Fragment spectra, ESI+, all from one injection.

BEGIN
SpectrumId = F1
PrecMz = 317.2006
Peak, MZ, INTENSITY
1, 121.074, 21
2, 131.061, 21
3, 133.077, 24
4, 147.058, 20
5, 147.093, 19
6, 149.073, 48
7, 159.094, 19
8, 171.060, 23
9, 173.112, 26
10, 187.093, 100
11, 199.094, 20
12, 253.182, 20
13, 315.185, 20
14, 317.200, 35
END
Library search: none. Formula: undetermined. Fragments with one fitting formula: 131.061 C8H7N2+. Elutes at 4.8 min.

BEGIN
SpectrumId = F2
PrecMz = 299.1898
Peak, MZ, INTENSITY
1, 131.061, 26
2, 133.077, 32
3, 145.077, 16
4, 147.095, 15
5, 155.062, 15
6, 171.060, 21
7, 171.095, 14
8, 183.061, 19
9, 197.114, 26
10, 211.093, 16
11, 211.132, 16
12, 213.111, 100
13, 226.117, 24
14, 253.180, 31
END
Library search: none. Formula: undetermined. Elutes at 4.9 min.

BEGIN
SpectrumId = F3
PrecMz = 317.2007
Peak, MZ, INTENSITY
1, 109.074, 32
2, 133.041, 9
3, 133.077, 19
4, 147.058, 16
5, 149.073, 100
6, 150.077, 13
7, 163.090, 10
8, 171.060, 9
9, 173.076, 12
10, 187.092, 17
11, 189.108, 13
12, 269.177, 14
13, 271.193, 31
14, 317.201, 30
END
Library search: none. Formula: undetermined. Elutes at 5.0 min.

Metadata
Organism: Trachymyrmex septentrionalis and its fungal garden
Instrument: impact HD
Sample metadata: latitude and longitude as deposited: 34.93 N, 79.35 W; extract: dichloromethane:methanol 2:1; material: fungus garden
Dataset: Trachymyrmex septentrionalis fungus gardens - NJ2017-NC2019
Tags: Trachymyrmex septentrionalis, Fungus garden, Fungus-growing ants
